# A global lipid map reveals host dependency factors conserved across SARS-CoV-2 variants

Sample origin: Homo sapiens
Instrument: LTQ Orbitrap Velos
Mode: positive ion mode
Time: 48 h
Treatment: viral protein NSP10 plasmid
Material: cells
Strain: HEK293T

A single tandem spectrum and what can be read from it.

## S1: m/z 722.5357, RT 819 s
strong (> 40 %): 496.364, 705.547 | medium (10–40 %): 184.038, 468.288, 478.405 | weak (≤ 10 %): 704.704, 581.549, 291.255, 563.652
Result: Ion formula probably C38H77NO9P+. This scan alone may not settle the call.
